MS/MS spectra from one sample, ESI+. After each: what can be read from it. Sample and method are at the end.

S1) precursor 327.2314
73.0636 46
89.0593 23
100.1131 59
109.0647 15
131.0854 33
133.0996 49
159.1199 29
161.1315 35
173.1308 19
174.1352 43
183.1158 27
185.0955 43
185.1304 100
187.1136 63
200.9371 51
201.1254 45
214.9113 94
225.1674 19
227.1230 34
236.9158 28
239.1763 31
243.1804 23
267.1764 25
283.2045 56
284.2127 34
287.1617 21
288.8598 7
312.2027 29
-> Ion formula probably C22H31O2+. Some main peaks are unassigned, so the spectrum may be mixed. Elutes at 9.7 min.

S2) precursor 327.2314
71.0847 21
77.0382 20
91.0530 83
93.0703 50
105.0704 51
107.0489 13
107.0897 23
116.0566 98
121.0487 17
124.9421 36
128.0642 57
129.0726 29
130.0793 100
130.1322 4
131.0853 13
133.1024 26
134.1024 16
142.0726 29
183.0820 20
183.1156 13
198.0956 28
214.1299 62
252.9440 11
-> Ion formula probably C22H31O2+. Some main peaks are unassigned, so the spectrum may be mixed. Elutes at 9.7 min.

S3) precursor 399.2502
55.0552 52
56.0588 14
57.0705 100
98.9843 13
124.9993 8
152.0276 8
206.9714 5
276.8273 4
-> [M+H]+ of C18H39O7P; best candidate, uncertain: Tri(butoxyethyl)phosphate, CCCCOCCOP(=O)(OCCOCCCC)OCCOCCCC. Elutes at 9.7 min.
Peak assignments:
124.9993: C2H6O4P+
98.9843: H4O4P+
57.0705: C4H9+
55.0552: C4H7+
Chance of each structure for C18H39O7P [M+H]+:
Tri(butoxyethyl)phosphate, CCCCOCCOP(=O)(OCCOCCCC)OCCOCCCC (0.52)
tris[2-(2-methylpropoxy)ethyl] phosphate, CC(C)COCCOP(=O)(OCCOCC(C)C)OCCOCC(C)C (0.22)
tris(2-butan-2-yloxyethyl) phosphate, CCC(C)OCCOP(=O)(OCCOC(C)CC)OCCOC(C)CC (0.03)
none of these (0.23)

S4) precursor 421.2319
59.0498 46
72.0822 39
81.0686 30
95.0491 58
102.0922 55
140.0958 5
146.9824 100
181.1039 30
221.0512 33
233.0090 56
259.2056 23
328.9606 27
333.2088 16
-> [M+Na]+ of C18H39O7P, probably Tri(butoxyethyl)phosphate, CCCCOCCOP(=O)(OCCOCCCC)OCCOCCCC. Elutes at 9.7 min.

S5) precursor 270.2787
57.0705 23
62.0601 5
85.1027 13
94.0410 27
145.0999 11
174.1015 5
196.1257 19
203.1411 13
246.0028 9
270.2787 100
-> Ion formula probably C17H36NO+. Elutes at 9.8 min.

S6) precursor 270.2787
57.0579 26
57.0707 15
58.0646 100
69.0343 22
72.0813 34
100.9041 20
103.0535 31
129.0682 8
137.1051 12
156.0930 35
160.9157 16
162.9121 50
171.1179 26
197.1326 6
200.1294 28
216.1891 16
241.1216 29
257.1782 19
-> Ion formula probably C17H36NO+. Some main peaks are unassigned, so the spectrum may be mixed. Elutes at 9.8 min.

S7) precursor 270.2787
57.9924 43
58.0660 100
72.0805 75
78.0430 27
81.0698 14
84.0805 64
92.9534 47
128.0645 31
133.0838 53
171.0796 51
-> Ion formula probably C17H36NO+. Elutes at 9.8 min.
Peak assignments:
84.0805: C5H10N+ (C12H26O lost)
81.0698: C6H9+ (C11H27NO lost)
72.0805: C4H10N+ (C13H26O lost)
58.0660: C3H8N+

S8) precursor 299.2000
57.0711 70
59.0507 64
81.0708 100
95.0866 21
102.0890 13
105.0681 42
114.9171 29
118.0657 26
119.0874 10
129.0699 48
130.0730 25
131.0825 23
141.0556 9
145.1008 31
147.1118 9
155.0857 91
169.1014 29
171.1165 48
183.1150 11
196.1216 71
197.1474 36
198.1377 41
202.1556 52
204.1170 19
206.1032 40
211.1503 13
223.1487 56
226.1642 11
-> Ion formula probably C20H27O2+. Some main peaks are unassigned, so the spectrum may be mixed. Elutes at 9.8 min.

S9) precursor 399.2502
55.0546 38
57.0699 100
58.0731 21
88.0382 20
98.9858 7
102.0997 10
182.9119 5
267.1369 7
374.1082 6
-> [M+H]+ of C18H39O7P; best candidate, uncertain: Tri(butoxyethyl)phosphate, CCCCOCCOP(=O)(OCCOCCCC)OCCOCCCC. Elutes at 9.8 min.
Peak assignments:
267.1369: C11H24O5P+ (C7H16O2 lost)
57.0699: C4H9+
55.0546: C4H7+
Chance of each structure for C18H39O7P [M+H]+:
Tri(butoxyethyl)phosphate, CCCCOCCOP(=O)(OCCOCCCC)OCCOCCCC (0.50)
tris[2-(2-methylpropoxy)ethyl] phosphate, CC(C)COCCOP(=O)(OCCOCC(C)C)OCCOCC(C)C (0.22)
tris(2-butan-2-yloxyethyl) phosphate, CCC(C)OCCOP(=O)(OCCOC(C)CC)OCCOC(C)CC (0.03)
none of these (0.25)

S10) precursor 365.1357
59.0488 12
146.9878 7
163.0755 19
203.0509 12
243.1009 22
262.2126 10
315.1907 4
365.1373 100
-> Ion formula probably C20H22NaO5+. This scan alone may not settle the call. Elutes at 9.8 min.
Peak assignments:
365.1373: C20H22NaO5+ precursor
243.1009: C15H15O3+ (C5H7NaO2 lost)
163.0755: C10H11O2+
59.0488: C3H7O+

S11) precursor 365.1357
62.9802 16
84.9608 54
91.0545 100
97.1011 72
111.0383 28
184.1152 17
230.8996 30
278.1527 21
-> Ion formula probably C20H22NaO5+. This scan alone may not settle the call. Elutes at 9.8 min.
Peak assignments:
97.1011: C7H13+
91.0545: C7H7+

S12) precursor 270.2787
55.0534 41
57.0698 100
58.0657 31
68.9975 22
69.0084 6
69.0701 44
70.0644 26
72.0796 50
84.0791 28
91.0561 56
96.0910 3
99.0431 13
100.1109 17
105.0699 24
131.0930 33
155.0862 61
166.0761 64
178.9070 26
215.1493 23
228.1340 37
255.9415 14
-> Ion formula probably C17H36NO+. Some main peaks are unassigned, so the spectrum may be mixed. Elutes at 9.8 min.

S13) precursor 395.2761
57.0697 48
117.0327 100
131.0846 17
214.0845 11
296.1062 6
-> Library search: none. No formula scored well. Fragments with one fitting formula: 131.0846 C10H11+, 57.0697 C4H9+. Elutes at 9.8 min.

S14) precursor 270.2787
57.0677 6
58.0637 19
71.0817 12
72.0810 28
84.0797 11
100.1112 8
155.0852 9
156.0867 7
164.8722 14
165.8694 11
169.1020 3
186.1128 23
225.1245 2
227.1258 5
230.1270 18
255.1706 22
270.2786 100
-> Ion formula probably C17H36NO+. Elutes at 9.8 min.

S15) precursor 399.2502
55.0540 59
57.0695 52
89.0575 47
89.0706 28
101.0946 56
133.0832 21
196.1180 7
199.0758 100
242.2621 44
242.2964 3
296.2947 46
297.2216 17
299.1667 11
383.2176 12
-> The ion is C18H40O7P+. Elutes at 9.8 min.

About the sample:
Mass spectrometer: 6545 Q-TOF LC/MS
Study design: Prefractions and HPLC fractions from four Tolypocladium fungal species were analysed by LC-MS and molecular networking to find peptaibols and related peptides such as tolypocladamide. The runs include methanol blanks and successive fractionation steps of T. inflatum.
Run type: blank
Title: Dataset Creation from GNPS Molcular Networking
Tags: fungi, peptaibols, peptaibiotics, tolypocladamide
